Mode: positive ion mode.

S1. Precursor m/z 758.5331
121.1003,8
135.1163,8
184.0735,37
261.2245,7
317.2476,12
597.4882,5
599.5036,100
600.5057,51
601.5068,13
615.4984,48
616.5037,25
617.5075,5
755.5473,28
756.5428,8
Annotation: Fragment formulas: 600.5057 C35H71NO4P+, 599.5036 C39H67O4+. Best ion formula, uncertain: C41H77NO9P+. Retention time: 9.6 min.

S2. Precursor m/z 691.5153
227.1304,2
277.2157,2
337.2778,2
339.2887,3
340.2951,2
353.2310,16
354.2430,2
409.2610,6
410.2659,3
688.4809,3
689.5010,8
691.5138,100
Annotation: Best ion formula, uncertain: C39H72NaO8+. Retention time: 9.4 min.

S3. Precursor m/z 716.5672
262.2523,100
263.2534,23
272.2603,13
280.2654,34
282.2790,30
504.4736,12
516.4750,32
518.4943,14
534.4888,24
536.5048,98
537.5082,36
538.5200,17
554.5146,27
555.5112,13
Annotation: Mass differences fit C6H10O5 to 554.5146, C6H12O6 to 536.5048. C40H78NO9+; most likely C40H77NO9 as [M+H]+. No structure assigned. Class: Sphingolipids. This scan alone may not settle the call. Retention time: 10.1 min.

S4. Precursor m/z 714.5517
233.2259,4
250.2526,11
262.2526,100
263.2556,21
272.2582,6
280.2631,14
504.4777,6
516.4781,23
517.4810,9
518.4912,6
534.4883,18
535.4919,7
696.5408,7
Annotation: Mass differences fit C6H12O6 to 534.4883. Tentatively the lipid HexCer 34:2;O3 (C40H75NO9, [M+H]+). Retention time: 9.9 min.

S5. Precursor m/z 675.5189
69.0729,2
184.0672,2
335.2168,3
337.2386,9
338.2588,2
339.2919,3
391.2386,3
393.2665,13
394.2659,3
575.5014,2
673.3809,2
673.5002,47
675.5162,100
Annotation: Composition C39H72NaO7+; not identified further. Retention time: 10.4 min.

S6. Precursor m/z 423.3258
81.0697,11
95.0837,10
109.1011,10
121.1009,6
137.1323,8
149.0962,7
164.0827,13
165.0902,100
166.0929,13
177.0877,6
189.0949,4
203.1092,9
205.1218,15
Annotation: Peaks explained: 205.1218 C13H17O2+, 165.0902 C10H13O2+, 109.1011 C8H13+, 81.0697 C6H9+. Best ion formula, uncertain: C29H43O2+. Class: Prenol lipids. Retention time: 10.1 min.
Structure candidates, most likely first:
- Vatiquinone, CC(C)=CCCC(C)=CCCC(C)=CCCC(C)(O)CCC1=C(C)C(=O)C(C)=C(C)C1=O as [M+H-H2O]+ 0.07
- CC(C=CC1C(C)CCCC1(C)C)=CC=CC1(C)CCc2c(C)c(O)c(C)c(C)c2O1 as [M+H]+ 0.06
- CC(C)=CCCC(C)=CCCC(C)=CC=CC1(C)CCc2c(C)c(O)c(C)c(C)c2O1 as [M+H]+ (in silico) 0.04
- other 0.83

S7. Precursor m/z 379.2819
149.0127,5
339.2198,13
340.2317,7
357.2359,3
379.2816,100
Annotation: Composition C21H40NaO4+; not identified further. Another ion of the same compound would help confirm this. Retention time: 8.6 min.

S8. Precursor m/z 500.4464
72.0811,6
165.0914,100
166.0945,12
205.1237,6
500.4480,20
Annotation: Best ion formula, uncertain: C33H58NO2+. Retention time: 10.6 min.

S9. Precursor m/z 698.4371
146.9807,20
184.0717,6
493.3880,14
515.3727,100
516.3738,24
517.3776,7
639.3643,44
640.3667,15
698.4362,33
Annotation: Mass differences fit C3H9N to 639.3643. Best ion formula, uncertain: C35H66NNaO9P+. Retention time: 8.1 min.

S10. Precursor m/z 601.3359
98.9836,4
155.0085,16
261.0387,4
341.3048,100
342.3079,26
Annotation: Likely the lipid LPI 18:0 (C27H53O12P, [M+H]+). Retention time: 7.4 min.

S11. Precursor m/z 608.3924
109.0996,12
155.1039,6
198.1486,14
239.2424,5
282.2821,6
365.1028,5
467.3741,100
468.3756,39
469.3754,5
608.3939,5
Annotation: Mass differences fit C2H8NO4P to 467.3741. Likely the lipid PE 25:1;O (C30H58NO9P, [M+H]+). Retention time: 8.0 min.

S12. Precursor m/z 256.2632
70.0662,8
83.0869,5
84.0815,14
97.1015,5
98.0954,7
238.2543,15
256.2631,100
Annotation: Assigned ions: 98.0954 C6H12N+, 84.0815 C5H10N+, 70.0662 C4H8N+. C16H34NO+; most likely C16H33NO as [M+H]+. No structure assigned. Retention time: 9.2 min.

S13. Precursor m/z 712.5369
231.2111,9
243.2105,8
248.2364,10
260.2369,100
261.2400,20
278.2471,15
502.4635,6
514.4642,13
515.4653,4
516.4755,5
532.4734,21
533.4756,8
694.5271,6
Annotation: Mass differences fit C6H12O6 to 532.4734. Assigned ions: 532.4734 C34H62NO3+, 514.4642 C34H60NO2+, 278.2471 C18H32NO+, 260.2369 C18H30N+, 248.2364 C17H30N+, 231.2111 C17H27+. Tentatively the lipid HexCer 34:3;O3 (C40H73NO9, [M+H]+). Retention time: 9.6 min.

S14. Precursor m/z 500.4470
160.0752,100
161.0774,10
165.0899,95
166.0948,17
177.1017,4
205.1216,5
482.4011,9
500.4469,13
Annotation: C33H58NO2+; most likely C33H57NO2 as [M+H]+. No structure assigned. This scan alone may not settle the call. Retention time: 10.0 min.
Structure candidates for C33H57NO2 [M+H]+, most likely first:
- Cc1c(C)c2c(c(CN3CCCC3)c1O)CCC(C)(CCCC(C)CCCC(C)CCCC(C)C)O2 0.32
- other 0.68

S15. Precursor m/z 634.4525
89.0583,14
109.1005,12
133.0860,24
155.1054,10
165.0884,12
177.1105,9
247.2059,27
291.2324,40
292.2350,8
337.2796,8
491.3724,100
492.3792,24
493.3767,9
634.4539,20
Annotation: Likely Nonoxynol-9, CCCCCCCCCc1ccc(OCCOCCOCCOCCOCCOCCOCCOCCOCCO)cc1 (C33H60O10, [M+NH4]+). Class: Phenol ethers. Retention time: 7.7 min.
Structure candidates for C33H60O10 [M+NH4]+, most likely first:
- Nonoxynol-9, CCCCCCCCCc1ccc(OCCOCCOCCOCCOCCOCCOCCOCCOCCO)cc1 0.84
- other 0.16

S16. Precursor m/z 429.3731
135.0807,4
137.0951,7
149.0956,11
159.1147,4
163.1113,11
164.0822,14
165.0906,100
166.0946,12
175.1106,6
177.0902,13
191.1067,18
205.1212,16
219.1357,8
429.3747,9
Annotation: C29H49O2+; most likely C29H48O2 as [M+H]+. No structure assigned. Class: Prenol lipids. Retention time: 10.1 min.
Structure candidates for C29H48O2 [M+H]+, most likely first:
- C=C(C)CCCC(C)CCCC(C)CCCC1(C)CCc2c(C)c(O)c(C)c(C)c2O1 0.30
- C=C(C)C(CCC(C)CCCC(C)C)CCC1(C)CCc2c(C)c(O)c(C)c(C)c2O1 0.03
- other 0.67

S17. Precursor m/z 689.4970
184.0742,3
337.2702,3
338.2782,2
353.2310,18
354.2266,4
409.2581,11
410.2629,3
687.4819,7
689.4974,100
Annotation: Best ion formula, uncertain: C39H70NaO8+. Retention time: 9.1 min.

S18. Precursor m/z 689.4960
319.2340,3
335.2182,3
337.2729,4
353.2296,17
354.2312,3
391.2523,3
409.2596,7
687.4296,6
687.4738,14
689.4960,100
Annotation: Best ion formula, uncertain: C39H70NaO8+. Retention time: 9.1 min.

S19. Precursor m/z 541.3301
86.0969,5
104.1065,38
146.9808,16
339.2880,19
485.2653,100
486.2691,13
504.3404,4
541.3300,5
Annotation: Mass differences fit C4H8 to 485.2653. Fragments with one fitting formula: 104.1065 C5H14NO+. Often a marker: 104.1065 (choline); isomers are possible. No confident formula. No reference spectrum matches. Retention time: 7.2 min.

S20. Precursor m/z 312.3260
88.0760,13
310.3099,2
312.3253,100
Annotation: C20H42NO+; most likely C20H41NO as [M+H]+. No structure assigned. Retention time: 9.4 min.
Structure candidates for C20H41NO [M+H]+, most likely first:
- 4-hexadecylmorpholine, CCCCCCCCCCCCCCCCN1CCOCC1 0.20
- other 0.80

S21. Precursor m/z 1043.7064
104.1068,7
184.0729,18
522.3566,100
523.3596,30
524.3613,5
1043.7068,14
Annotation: Fragments: 184.0729 C5H15NO4P+, 104.1068 C5H14NO+. Composition C52H105N2O14P2+; not identified further. Much of the strong signal is not assigned to this ion. Retention time: 7.2 min.

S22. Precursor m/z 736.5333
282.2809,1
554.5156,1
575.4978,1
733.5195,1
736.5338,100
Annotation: Composition C40H75NNaO9+; not identified further. Class: Sphingolipids. Another ion of the same compound would help confirm this. Retention time: 9.9 min.

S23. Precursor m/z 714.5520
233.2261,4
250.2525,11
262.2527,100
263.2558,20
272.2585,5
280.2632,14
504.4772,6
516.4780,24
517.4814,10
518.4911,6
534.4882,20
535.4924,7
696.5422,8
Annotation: Mass differences fit C6H12O6 to 534.4882. Tentatively the lipid HexCer 34:2;O3 (C40H75NO9, [M+H]+). Retention time: 9.9 min.

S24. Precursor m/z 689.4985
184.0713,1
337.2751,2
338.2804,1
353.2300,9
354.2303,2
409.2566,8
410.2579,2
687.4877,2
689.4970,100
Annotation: Best ion formula, uncertain: C39H70NaO8+. Retention time: 9.1 min.

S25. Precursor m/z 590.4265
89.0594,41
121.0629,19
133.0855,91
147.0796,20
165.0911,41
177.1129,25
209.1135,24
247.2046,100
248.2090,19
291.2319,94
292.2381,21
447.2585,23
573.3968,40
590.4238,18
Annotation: Mass differences fit NH3 to 573.3968. [M+NH4]+ of C31H56O9; a weak lead is CCCCCCCCCc1ccc(OCCOCCOCCOCCOCCOCCOCCOCCO)cc1 or something close to it. Class: Benzene and substituted derivatives. Retention time: 7.6 min.
Structure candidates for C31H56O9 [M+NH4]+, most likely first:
- CCCCCCC(C)(C)c1ccc(OCCOCCOCCOCCOCCOCCOCCOCCO)cc1 0.19
- CCCCCCCCCc1ccc(OCCOCCOCCOCCOCCOCCOCCOCCO)cc1 0.19
- other 0.62

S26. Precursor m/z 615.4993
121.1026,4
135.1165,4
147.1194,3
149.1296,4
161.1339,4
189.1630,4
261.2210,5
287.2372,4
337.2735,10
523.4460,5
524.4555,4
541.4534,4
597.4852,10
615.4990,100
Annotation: Mass differences fit H2O to 597.4852. Main product ions: 597.4852 C39H65O4+, 523.4460 C36H59O2+, 337.2735 C21H37O3+. C39H67O5+; most likely C39H66O5 as [M+H]+. No structure assigned. Retention time: 10.4 min.

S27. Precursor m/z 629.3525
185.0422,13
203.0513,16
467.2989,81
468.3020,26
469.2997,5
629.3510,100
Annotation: Mass differences fit C6H10O5 to 467.2989. [M+Na]+ of C30H54O12; a weak lead is CCCCCCCCC=CCCCCCCCC(=O)OCC1OC(OC2(CO)OC(CO)C(O)C2O)C(O)C(O)C1O or something close to it. Retention time: 7.3 min.
Structure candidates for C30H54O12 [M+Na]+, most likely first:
- CCCCCCCCC=CCCCCCCCC(=O)OCC1OC(CO)(OC2OC(CO)C(O)C(O)C2O)C(O)C1O 0.12
- CCCCCCCCC=CCCCCCCCC(=O)OCC1OC(OC2OC(CO)C(O)C(O)C2O)C(O)C(O)C1O 0.06
- CCCCCCCCC=CCCCCCCCC(=O)OC1C(O)C(CO)OC1(CO)OC1OC(CO)C(O)C(O)C1O 0.06
- CCCCCCCCC=CCCCCCCCC(=O)OCC1OC(OC2(CO)OC(CO)C(O)C2O)C(O)C(O)C1O 0.06
- CCCCCCCCC=CCCCCCCCC(=O)OCC1(OC2OC(CO)C(O)C(O)C2O)OC(CO)C(O)C1O 0.04
- other 0.66

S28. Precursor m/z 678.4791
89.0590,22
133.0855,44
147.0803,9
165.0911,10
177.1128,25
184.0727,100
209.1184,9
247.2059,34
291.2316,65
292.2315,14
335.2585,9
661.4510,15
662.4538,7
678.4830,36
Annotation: Mass differences fit NH3 to 661.4510. Fragments with one fitting formula: 89.0590 C4H9O2+. Often a marker: 89.0590 (polyethylene glycol unit); isomers are possible. No confident formula. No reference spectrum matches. Retention time: 7.6 min.

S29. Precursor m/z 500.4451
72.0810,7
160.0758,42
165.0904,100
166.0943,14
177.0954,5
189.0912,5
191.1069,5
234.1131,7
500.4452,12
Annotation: Fragment formulas: 191.1069 C12H15O2+, 189.0912 C12H13O2+, 165.0904 C10H13O2+, 160.0758 C10H10NO+, 72.0810 C4H10N+. Best ion formula, uncertain: C33H58NO2+. Retention time: 10.0 min.

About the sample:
Source given for the study: food metagenome
Acquired on: maXis
Preparation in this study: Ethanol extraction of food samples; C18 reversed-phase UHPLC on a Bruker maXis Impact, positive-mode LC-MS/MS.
Sample metadata: material: Honey almond butter; food group: Almond_butter; extract: ethanol; method: C18 RP-UHPLC, positive mode, maXis Impact
Dataset: GFOP - Food - Plate15 grain
Keywords: Global FoodOmics, GFOP, food, grain, metabolome, microbiome
Accession: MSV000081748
